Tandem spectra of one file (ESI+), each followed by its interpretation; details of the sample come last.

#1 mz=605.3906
588.3605:100[C26H54NO13+] 306.1890:75[C14H28NO6+] 262.1594:34[C19H20N+] 394.2454:32 350.2092:32 589.3624:26 438.2867:14 218.1392:13[C10H20NO4+] 97.1064:12 482.2978:11 590.3552:9 484.3053:9[C22H46NO10+] 451.0850:8 235.1103:8[C17H15O+] 392.2149:8 351.2260:7 594.2291:7 198.9606:6 439.2746:6 395.2622:6[C19H39O8+] 395.2861:6 379.1204:5[C10H23N2O13+]
Assignment: Best ion formula, uncertain: C26H57N2O13+. This ion alone may not settle the call. Observed at 2.9 min.

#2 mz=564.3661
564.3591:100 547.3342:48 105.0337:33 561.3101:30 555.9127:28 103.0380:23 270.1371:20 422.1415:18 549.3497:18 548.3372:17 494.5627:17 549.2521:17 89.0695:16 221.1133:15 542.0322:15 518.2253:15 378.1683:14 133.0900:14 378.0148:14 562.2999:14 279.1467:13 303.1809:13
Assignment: Low-mass fragments fit 103.0380 C4H7O3+, 89.0695 C3H9N2O+. Observed at 2.9 min.

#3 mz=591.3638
591.3587:100[C26H55O14+ (precursor)] 133.0864:44[C6H13O3+ (piece *CCOCCOCCO)] 177.1125:24[C8H17O4+ (piece *CCOCCOCCOCCO)] 89.0645:15 250.1623:15 221.1422:13 470.2855:13 575.3325:13[C25H51O14+] 294.1814:9 547.3275:9[C24H51O13+] 206.1354:8 218.1394:8 544.3376:8 573.3342:8 397.2428:7[C18H37O9+ (piece *CCOCCOCCOCCOCCOCCOCCOCCOCCO)] 178.1152:7 441.2605:7 382.2436:7 354.2250:6 572.3215:6 440.2924:5 576.3378:5
Assignment: Likely HO-PEG13-OH, OCCOCCOCCOCCOCCOCCOCCOCCOCCOCCOCCOCCOCCO (C26H54O14, [M+H]+). This scan alone may not settle the call. Observed at 3.0 min.
Chance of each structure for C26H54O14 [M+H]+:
- HO-PEG13-OH, OCCOCCOCCOCCOCCOCCOCCOCCOCCOCCOCCOCCOCCO: 0.76
- none of these: 0.24

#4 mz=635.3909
635.3825:100[C28H59O15+ (precursor)] 177.1125:65[C8H17O4+ (piece *CCOCCOCCOCCO)] 133.0878:20 221.1402:18[C10H21O5+ (piece *CCOCCOCCOCCOCCO)] 470.2958:18 514.3110:16 547.3210:16 619.3771:13 485.3000:12[C22H45O11+ (piece *CCOCCOCCOCCOCCOCCOCCOCCOCCOCCOCCO)] 441.2710:12[C20H41O10+ (piece *CCOCCOCCOCCOCCOCCOCCOCCOCCOCCO)] 311.1980:11[C21H27O2+] 591.3629:11[C26H55O14+] 493.0994:10 469.2727:10 285.0167:9 605.0848:8 125.0970:8[C8H13O+] 126.0740:8 588.3605:7 157.1011:7[C12H13+] 167.0853:7[C13H11+] 311.0721:6
Assignment: Likely HO-PEG14-OH, OCCOCCOCCOCCOCCOCCOCCOCCOCCOCCOCCOCCOCCOCCO (C28H58O15, [M+H]+). This scan alone may not settle the call. Observed at 3.0 min.
Chance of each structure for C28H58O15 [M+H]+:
- HO-PEG14-OH, OCCOCCOCCOCCOCCOCCOCCOCCOCCOCCOCCOCCOCCOCCO: 0.72
- none of these: 0.28

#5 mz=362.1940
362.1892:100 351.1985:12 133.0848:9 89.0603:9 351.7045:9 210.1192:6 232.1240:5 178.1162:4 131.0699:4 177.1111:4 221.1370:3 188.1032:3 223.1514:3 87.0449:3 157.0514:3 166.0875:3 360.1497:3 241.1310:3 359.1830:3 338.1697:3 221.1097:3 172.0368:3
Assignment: Low-mass fragments fit 89.0603 C4H9O2+, 87.0449 C4H7O2+. Often a marker: 89.0603 (polyethylene glycol unit); isomers are possible. Observed at 3.1 min.

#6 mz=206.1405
206.1369:100[C9H20NO4+ (precursor)] 170.1162:16[C9H16NO2+] 102.0574:11 124.0758:8[C7H10NO+] 188.1240:8
Assignment: Tentatively Dexpanthenol, CC(C)(CO)C(O)C(=O)NCCCO or a related isomer (C9H19NO4, [M+H]+). Observed at 3.2 min.
Chance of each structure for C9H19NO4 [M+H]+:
- Dexpanthenol, CC(C)(CO)C(O)C(=O)NCCCO: 0.20
- CCCC(O)C1NC(CO)C(O)C1O: 0.09
- none of these: 0.71

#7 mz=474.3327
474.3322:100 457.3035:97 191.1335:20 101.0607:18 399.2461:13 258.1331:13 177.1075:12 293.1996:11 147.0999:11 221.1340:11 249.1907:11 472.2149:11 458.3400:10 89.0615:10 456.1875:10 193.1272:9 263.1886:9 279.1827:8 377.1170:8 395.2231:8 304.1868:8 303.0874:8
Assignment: Mass differences fit NH3 to 457.3035. Low-mass fragments fit 89.0615 C4H9O2+. Observed at 3.2 min.

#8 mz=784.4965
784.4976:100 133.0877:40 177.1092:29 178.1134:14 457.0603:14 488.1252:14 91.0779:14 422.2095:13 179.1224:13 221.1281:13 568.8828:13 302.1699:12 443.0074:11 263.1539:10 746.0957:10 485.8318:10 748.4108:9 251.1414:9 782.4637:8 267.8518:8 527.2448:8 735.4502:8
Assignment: Best ion formula, uncertain: C34H74NO18+. This scan alone may not settle the call. Observed at 3.2 min.

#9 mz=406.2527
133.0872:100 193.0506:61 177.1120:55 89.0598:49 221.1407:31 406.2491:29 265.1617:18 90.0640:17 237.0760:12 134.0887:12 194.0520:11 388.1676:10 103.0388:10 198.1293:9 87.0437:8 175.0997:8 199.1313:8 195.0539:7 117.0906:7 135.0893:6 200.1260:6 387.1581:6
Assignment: Low-mass fragments fit 89.0598 C4H9O2+, 87.0437 C4H7O2+. Often a marker: 89.0598 (polyethylene glycol unit); isomers are possible. Observed at 3.2 min.

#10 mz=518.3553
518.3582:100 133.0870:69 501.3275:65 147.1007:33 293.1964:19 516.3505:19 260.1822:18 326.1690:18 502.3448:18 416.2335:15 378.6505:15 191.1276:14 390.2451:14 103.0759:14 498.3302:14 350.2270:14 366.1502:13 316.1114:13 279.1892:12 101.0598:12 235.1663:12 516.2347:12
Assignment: Candidate ion formulas, none certain: C29H48N3O5+ (score 0.40, explains 73%). Mass differences fit NH3 to 501.3275. Observed at 3.3 min.

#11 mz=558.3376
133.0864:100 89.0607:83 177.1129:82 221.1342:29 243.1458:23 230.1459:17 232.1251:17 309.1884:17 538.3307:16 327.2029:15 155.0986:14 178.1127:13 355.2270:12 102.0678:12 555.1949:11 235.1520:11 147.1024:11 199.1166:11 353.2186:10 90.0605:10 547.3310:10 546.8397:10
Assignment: Mass differences fit HF to 538.3307. Low-mass fragments fit 89.0607 C4H9O2+. Often a marker: 89.0607 (polyethylene glycol unit); isomers are possible. Observed at 3.5 min.

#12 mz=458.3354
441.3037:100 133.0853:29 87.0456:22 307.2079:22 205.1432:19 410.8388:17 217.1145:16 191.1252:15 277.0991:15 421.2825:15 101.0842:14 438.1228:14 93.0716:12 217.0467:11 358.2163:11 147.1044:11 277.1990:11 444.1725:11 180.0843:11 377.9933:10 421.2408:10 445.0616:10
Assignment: Low-mass fragments fit 93.0716 C7H9+, 87.0456 C4H7O2+. Observed at 3.6 min.

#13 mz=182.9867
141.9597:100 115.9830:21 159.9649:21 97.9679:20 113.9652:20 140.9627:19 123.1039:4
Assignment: Likely inorganic or metal-containing ion. Observed at 3.6 min.

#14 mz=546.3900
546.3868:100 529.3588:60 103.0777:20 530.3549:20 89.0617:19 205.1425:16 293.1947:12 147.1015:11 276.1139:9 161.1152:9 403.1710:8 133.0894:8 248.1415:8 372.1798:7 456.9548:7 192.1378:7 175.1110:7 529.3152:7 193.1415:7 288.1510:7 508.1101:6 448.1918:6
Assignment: Mass differences fit NH3 to 529.3588. Observed at 3.7 min.

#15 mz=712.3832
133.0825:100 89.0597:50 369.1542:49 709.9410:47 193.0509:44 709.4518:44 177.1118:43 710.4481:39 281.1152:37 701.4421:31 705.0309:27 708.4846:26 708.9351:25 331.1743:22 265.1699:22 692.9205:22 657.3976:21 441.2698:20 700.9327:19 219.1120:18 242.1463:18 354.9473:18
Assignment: Best ion formula, uncertain: C32H58NO16+. This scan alone may not settle the call. Much of the strong signal is not assigned to this ion. Observed at 3.7 min.

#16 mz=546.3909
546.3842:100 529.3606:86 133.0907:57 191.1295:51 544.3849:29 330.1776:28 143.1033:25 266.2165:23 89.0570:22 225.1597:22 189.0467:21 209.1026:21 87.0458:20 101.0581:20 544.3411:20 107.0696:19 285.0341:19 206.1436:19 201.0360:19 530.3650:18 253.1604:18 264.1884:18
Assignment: Mass differences fit NH3 to 529.3606. Low-mass fragments fit 107.0696 C4H11O3+, 87.0458 C4H7O2+. Observed at 3.7 min.

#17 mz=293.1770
247.1710:100[C16H23O2+] 248.1739:27 229.1591:21[C16H21O+] 230.1570:17 275.1606:14[C17H23O3+] 109.1014:10[C8H13+] 123.1233:8 171.1179:8[C13H15+] 187.1499:8[C14H19+] 203.1033:8 224.8751:7 247.1381:7 261.1098:7 211.1468:6[C16H19+] 173.0956:6[C12H13O+] 274.1768:6 288.1462:6 205.1639:6 250.9750:5 191.1844:5 291.1599:3 248.0086:3
Assignment: Best ion formula, uncertain: C17H25O4+. Observed at 3.9 min.

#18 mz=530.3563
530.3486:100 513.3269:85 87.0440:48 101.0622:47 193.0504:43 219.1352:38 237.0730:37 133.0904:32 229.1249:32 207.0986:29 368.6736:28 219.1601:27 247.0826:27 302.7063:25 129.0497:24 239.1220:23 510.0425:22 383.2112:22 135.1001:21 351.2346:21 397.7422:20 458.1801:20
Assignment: Mass differences fit NH3 to 513.3269. Low-mass fragments fit 135.1001 C6H15O3+, 87.0440 C4H7O2+. Observed at 3.9 min.

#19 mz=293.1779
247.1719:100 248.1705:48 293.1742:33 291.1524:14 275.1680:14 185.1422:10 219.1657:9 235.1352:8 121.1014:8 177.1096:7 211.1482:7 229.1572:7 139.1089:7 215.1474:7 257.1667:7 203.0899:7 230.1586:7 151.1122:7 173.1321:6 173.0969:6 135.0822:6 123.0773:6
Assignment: The ion is C17H25O4+. This scan alone may not settle the call. Observed at 3.9 min.

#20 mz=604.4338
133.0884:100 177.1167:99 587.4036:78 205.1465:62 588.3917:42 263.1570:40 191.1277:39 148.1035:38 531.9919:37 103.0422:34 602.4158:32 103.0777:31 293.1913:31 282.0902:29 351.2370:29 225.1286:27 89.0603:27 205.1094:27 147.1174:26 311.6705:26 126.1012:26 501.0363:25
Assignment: Mass differences fit NH3 to 587.4036. Low-mass fragments fit 89.0603 C4H9O2+. Often a marker: 89.0603 (polyethylene glycol unit); isomers are possible. Observed at 3.9 min.

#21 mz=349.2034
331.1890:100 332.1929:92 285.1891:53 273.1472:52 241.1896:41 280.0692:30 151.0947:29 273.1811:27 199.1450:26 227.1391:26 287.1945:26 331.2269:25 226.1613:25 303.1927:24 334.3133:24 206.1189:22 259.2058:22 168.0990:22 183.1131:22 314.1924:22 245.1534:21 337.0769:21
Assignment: Best ion formula, uncertain: C20H29O5+. This scan alone may not settle the call. Much of the strong signal is not assigned to this ion. Observed at 4.0 min.

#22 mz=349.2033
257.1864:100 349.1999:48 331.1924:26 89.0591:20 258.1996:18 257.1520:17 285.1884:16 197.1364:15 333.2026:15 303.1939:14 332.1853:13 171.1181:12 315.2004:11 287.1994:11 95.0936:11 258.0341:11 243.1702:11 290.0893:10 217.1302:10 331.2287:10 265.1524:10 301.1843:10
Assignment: Best ion formula, uncertain: C20H29O5+. Much of the strong signal is not assigned to this ion. Observed at 4.0 min.

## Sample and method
Sample origin: Homo sapiens
Acquired on: maXis
Preparation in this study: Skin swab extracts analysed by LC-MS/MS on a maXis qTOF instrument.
Material: skin swab extract
Title: skin swabs
Repository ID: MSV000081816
